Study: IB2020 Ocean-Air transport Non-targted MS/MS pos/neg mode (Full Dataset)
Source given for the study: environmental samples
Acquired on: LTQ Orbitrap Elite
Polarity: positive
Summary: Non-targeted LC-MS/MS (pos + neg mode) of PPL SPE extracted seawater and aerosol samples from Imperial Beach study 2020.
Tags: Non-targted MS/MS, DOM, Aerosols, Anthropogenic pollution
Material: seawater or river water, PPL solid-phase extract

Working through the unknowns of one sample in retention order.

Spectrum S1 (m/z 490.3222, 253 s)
58.8954 311; 59.0487 2278 C3H7O+; 87.0436 374; 89.0591 7407 C4H9O2+; 93.0384 326; 103.0748 10000 C5H11O2+; 107.0696 786 C4H11O3+; 120.9421 318;
124.1531 303; 129.9060 301; 133.0853 9048 C6H13O3+; 147.1010 4929 C7H15O3+; 177.1113 2037 C8H17O4+; 203.1727 372; 324.8664 316; 335.2658 317;
346.3501 351; 405.4911 338; 468.9227 506
-> Likely COCCOCCOCCOCCOCCOCCOCCOCCOCCOCCO (C21H44O11, [M+NH4]+). Likely class: Organooxygen compounds. Estimated probability 0.74.
Candidates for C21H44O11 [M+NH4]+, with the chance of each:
74% COCCOCCOCCOCCOCCOCCOCCOCCOCCOCCO
26% not listed

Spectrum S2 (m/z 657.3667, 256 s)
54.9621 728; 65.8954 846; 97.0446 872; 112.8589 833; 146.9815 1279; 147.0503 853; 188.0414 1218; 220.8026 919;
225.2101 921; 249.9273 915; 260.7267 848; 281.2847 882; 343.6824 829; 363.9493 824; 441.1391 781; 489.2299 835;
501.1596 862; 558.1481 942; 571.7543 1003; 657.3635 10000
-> Ion formula probably C28H58NaO15+. Another ion of the same compound would help confirm this.

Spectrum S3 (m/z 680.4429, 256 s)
87.0437 1625 C4H7O2+; 89.0590 10000 C4H9O2+; 106.9529 659; 133.0853 9985 C6H13O3+; 177.1111 2025 C8H17O4+; 192.1888 637; 465.0979 616; 552.8986 714;
619.3689 797; 640.3894 690; 674.4877 720
-> C30H66NO15+; most likely C30H62O15 as [M+NH4]+. No structure assigned. Likely class: Organooxygen compounds. Estimated probability 0.86.
Candidates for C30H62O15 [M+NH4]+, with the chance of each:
43% CCOCCOCCOCCOCCOCCOCCOCCOCCOCCOCCOCCOCCOCCOCCO
17% OCCOCCOCCOCCOCCOCCOCCCCOCCOCCOCCOCCOCCOCCOCCO
40% not listed

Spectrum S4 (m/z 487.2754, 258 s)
59.0488 543 C3H7O+; 87.0436 326; 89.0593 2622 C4H9O2+; 117.0542 10000 C5H9O3+; 133.0855 1957 C6H13O3+; 161.0804 615 C7H13O4+
-> [M+H]+ of C21H42O12; best candidate, uncertain: COC(=O)COCCOCCOCCOCCOCCOCCOCCOCCOCCO. Likely class: Carboxylic acids and derivatives. Estimated probability 0.63.
Candidates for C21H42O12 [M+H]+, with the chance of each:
63% COC(=O)COCCOCCOCCOCCOCCOCCOCCOCCOCCO
7% O=C(O)CCOCCOCCOCCOCCOCCOCCOCCOCCOCCO
30% not listed

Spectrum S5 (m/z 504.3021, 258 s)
59.0489 353; 87.0437 393; 89.0592 2556 C4H9O2+; 117.0541 10000 C5H9O3+; 133.0854 2844 C6H13O3+; 161.0804 1283 C7H13O4+; 177.1115 594 C8H17O4+
-> Likely COC(=O)COCCOCCOCCOCCOCCOCCOCCOCCOCCO (C21H42O12, [M+NH4]+). Likely class: Carboxylic acids and derivatives. Estimated probability 0.79.
Candidates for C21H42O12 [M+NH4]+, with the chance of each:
79% COC(=O)COCCOCCOCCOCCOCCOCCOCCOCCOCCO
21% not listed

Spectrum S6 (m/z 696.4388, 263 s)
86.9746 403; 87.0434 1608 C4H7O2+; 89.0592 9834 C4H9O2+; 107.0703 695 C4H11O3+; 122.0678 340; 131.0706 746 C6H11O3+; 133.0855 10000 C6H13O3+; 159.8029 378;
177.1121 2072 C8H17O4+; 263.2651 340; 264.2429 350; 318.6569 352; 465.2241 394; 486.8550 360; 510.0218 433; 540.1566 348
-> Likely HO-PEG15-OH, OCCOCCOCCOCCOCCOCCOCCOCCOCCOCCOCCOCCOCCOCCOCCO (C30H62O16, [M+NH4]+). Likely class: Organooxygen compounds. Estimated probability 0.88.
Candidates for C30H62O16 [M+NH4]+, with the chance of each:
88% HO-PEG15-OH, OCCOCCOCCOCCOCCOCCOCCOCCOCCOCCOCCOCCOCCOCCOCCO
12% not listed

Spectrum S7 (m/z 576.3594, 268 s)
56.0511 608; 59.0490 696 C3H7O+; 59.0656 554; 62.9580 593; 79.9835 655; 89.0596 2167 C4H9O2+; 94.0707 674; 97.0788 608;
112.0621 629; 112.9221 602; 117.0539 10000 C5H9O3+; 128.9328 894; 133.0853 3062 C6H13O3+; 161.0802 996 C7H13O4+; 177.0646 610; 279.8565 578;
330.2465 662; 343.7360 641; 464.9707 635; 475.9745 637; 505.5443 752
-> C25H54NO13+; most likely C25H50O13 as [M+NH4]+. No structure assigned. This scan alone may not settle the call. Estimated probability 0.91.
Candidates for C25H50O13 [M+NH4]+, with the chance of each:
6% COC(=O)CCCOCCOCCOCCOCCOCCOCCOCCOCCOCCOCCO (in silico)
5% CCOC(=O)CCOCCOCCOCCOCCOCCOCCOCCOCCOCCOCCO
3% COCCOCCOCCOCCOCCOCCOCCOCCOCCOCCOCCC(=O)OC
86% not listed

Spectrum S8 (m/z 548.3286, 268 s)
59.0488 464 C3H7O+; 87.0435 506 C4H7O2+; 89.0592 2433 C4H9O2+; 117.0542 10000 C5H9O3+; 133.0855 2986 C6H13O3+; 161.0800 1155 C7H13O4+; 177.1120 483 C8H17O4+
-> Likely COC(=O)COCCOCCOCCOCCOCCOCCOCCOCCOCCOCCO (C23H46O13, [M+NH4]+). Likely class: Carboxylic acids and derivatives. Estimated probability 0.73.
Candidates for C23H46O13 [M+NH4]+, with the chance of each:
73% COC(=O)COCCOCCOCCOCCOCCOCCOCCOCCOCCOCCO
4% O=C(O)CCOCCOCCOCCOCCOCCOCCOCCOCCOCCOCCO
23% not listed

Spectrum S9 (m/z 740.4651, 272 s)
87.0435 1718 C4H7O2+; 89.0592 10000 C4H9O2+; 107.0695 706 C4H11O3+; 131.0697 686 C6H11O3+; 133.0853 9019 C6H13O3+; 175.0960 391; 177.1115 1669 C8H17O4+
-> Likely HO-PEG16-OH, OCCOCCOCCOCCOCCOCCOCCOCCOCCOCCOCCOCCOCCOCCOCCOCCO (C32H66O17, [M+NH4]+). Likely class: Organooxygen compounds. Estimated probability 0.84.
Candidates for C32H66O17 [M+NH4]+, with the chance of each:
84% HO-PEG16-OH, OCCOCCOCCOCCOCCOCCOCCOCCOCCOCCOCCOCCOCCOCCOCCOCCO
16% not listed

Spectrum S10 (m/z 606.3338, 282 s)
103.0384 4690 C4H7O3+; 117.0540 10000 C5H9O3+; 133.0855 1189 C6H13O3+; 147.0648 763 C6H11O4+; 161.0805 889 C7H13O4+; 235.1829 548; 410.6797 554
-> Likely COC(=O)COCCOCCOCCOCCOCCOCCOCCOCCOCCOCCOCC(=O)O (C25H48O15, [M+NH4]+). Likely class: Carboxylic acids and derivatives. Estimated probability 0.70.
Candidates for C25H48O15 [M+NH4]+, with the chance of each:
70% COC(=O)COCCOCCOCCOCCOCCOCCOCCOCCOCCOCCOCC(=O)O
30% not listed

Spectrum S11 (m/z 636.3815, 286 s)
59.0491 520 C3H7O+; 87.0436 809 C4H7O2+; 89.0592 3616 C4H9O2+; 117.0541 10000 C5H9O3+; 133.0853 3013 C6H13O3+; 161.0806 853 C7H13O4+; 177.1116 557 C8H17O4+; 449.1676 474
-> Likely COC(=O)COCCOCCOCCOCCOCCOCCOCCOCCOCCOCCOCCOCCO (C27H54O15, [M+NH4]+). Likely class: Carboxylic acids and derivatives. Estimated probability 0.74.
Candidates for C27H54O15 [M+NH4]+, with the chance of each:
74% COC(=O)COCCOCCOCCOCCOCCOCCOCCOCCOCCOCCOCCOCCO
6% O=C(O)CCOCCOCCOCCOCCOCCOCCOCCOCCOCCOCCOCCOCCO
20% not listed

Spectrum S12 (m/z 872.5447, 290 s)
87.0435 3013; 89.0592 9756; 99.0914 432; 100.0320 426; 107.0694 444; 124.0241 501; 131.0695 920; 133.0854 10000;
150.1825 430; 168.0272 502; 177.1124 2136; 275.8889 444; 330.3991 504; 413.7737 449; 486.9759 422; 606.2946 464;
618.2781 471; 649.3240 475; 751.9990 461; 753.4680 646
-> Small ions: 133.0854 C6H13O3+, 131.0695 C6H11O3+, 89.0592 C4H9O2+, 87.0435 C4H7O2+. Commonly read as 133.0854 (polyethylene glycol unit), 89.0592 (polyethylene glycol unit), though other structures fit. Formula: undetermined. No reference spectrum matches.

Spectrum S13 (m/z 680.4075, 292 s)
59.0494 344; 87.0434 473 C4H7O2+; 89.0592 3013 C4H9O2+; 117.0541 10000 C5H9O3+; 133.0854 2551 C6H13O3+; 161.0801 1086 C7H13O4+; 177.1113 611 C8H17O4+
-> [M+NH4]+ of C29H58O16; best candidate, uncertain: COC(=O)COCCOCCOCCOCCOCCOCCOCCOCCOCCOCCOCCOCCOCCO. Likely class: Carboxylic acids and derivatives. Estimated probability 0.69.
Candidates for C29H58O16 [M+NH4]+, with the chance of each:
69% COC(=O)COCCOCCOCCOCCOCCOCCOCCOCCOCCOCCOCCOCCOCCO
3% O=C(O)CCOCCOCCOCCOCCOCCOCCOCCOCCOCCOCCOCCOCCOCCO
28% not listed

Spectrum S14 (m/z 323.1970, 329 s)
126.0908 7300 C7H12NO+; 166.0857 3414 C9H12NO2+; 198.1124 1048 C10H16NO3+; 206.1158 1295 C12H16NO2+; 263.0682 1312; 287.9997 1033; 291.1693 10000 C16H23N2O3+; 308.0670 1024;
323.1997 9326
-> C17H27N2O4+; most likely C17H26N2O4 as [M+H]+. No structure assigned. Estimated probability 0.73.

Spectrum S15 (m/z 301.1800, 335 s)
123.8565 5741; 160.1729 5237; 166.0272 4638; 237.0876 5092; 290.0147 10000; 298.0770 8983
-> Ion formula C19H25O3+; adduct and structure open. This scan alone may not settle the call.

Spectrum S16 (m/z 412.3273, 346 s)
59.0487 5991 C3H7O+; 83.9559 547; 117.0904 10000 C6H13O2+; 125.0250 621; 126.1272 4304; 127.1309 2273; 131.0697 1050 C6H11O3+; 134.0704 775;
163.8636 557; 173.0365 532; 175.1317 2844 C9H19O3+; 181.2287 616; 181.9029 523; 203.1100 1174; 244.2843 612; 287.1367 1202;
303.2683 571; 310.9836 621; 367.2692 521; 368.2149 863; 380.1845 2357; 391.1443 561
-> Ion formula C20H46NO7+; adduct and structure open. Likely class: Organooxygen compounds. This scan alone may not settle the call. Estimated probability 0.95.

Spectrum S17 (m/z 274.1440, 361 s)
86.0960 589 C5H12N+; 112.0753 355 C6H10NO+; 123.0436 292 C7H7O2+; 147.0436 154; 152.1066 476 C9H14NO+; 161.0593 213 C10H9O2+; 189.0542 5005 C11H9O3+; 190.0575 473;
256.2630 276; 274.1432 10000 precursor
-> [M+H]+ of C16H19NO3; best candidate, uncertain: O=C(C=CC=Cc1ccc(O)c(O)c1)N1CCCCC1. Estimated probability 0.66.
Candidates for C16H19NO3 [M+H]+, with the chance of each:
66% O=C(C=CC=Cc1ccc(O)c(O)c1)N1CCCCC1
34% not listed

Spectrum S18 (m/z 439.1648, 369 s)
114.1021 513 C5H12N3+; 115.0858 385; 157.1077 584 C6H13N4O+; 169.0518 856 C8H10ClN2+; 171.0677 787 C8H12ClN2+; 187.0630 374; 192.0802 1190 C14H10N+; 207.0911 10000 C14H11N2+;
208.0750 490 C14H10NO+; 223.0861 7354 C14H11N2O+; 235.0972 3347 C14H11N4+; 251.0919 1663 C14H11N4O+; 258.1015 633 C17H12N3+; 265.0851 2202; 283.0949 948 C12H16ClN4O2+; 291.0650 638;
333.0891 423 C19H14ClN4+; 339.1601 1453; 346.0956 560; 360.1245 690; 375.1360 2307; 393.1448 589
-> C22H24ClN6O2+; most likely C22H23ClN6O2 as [M+H]+. No structure assigned. This scan alone may not settle the call. Estimated probability 0.71.

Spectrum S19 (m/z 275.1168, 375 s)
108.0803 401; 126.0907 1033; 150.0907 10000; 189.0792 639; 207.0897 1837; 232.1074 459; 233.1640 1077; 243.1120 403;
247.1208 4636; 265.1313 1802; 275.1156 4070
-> Probably not a sample metabolite as such: calcium adduct ion, CaC11H23O5+. This scan alone may not settle the call. Estimated probability 0.69.

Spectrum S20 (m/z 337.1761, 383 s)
180.0648 645 C9H10NO3+; 277.1536 6421 C15H21N2O3+; 278.1568 768; 305.1483 10000 C16H21N2O4+; 306.1515 1313; 337.1749 1443 precursor
-> Ion formula probably C17H25N2O5+. Estimated probability 0.77.

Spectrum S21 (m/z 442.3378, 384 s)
59.0493 1241 C3H7O+; 70.0649 1384; 73.0647 2338 C4H9O+; 113.0710 1296; 117.0540 6530 C5H9O3+; 117.0908 1263 C6H13O2+; 131.0696 10000 C6H11O3+; 137.0589 8183 C8H9O2+;
145.0858 3142 C7H13O3+; 191.0809 4212; 211.9666 1605; 247.1198 1878; 264.1480 1424; 267.1719 1824; 308.0689 1279; 317.1495 2576;
318.1567 1802; 351.0857 2954; 365.1571 3058; 396.2504 1469; 424.2082 5098; 431.9959 3017
-> [M+NH4]+ of C21H44O8; best candidate, uncertain: PPG (7), CC(O)COC(C)COC(C)COC(C)COC(C)COC(C)COC(C)CO. This scan alone may not settle the call. Estimated probability 0.60.
Candidates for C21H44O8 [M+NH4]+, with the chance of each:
60% PPG (7), CC(O)COC(C)COC(C)COC(C)COC(C)COC(C)COC(C)CO
40% not listed

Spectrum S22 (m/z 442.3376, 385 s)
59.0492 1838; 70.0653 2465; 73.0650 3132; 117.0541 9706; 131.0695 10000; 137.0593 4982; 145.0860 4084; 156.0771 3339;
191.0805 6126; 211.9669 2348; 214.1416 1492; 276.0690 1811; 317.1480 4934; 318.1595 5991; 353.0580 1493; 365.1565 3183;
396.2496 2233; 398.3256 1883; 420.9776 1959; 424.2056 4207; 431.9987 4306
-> Ion formula probably C21H48NO8+. This scan alone may not settle the call.
